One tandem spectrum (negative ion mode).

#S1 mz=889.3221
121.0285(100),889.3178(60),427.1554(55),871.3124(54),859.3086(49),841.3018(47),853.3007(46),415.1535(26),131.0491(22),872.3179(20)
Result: Mass differences fit H2O to 871.3124. Energy setting: 27.5.

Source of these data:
Species named by the depositors: Cucurbita moschata
MS platform: Q Exactive
Title: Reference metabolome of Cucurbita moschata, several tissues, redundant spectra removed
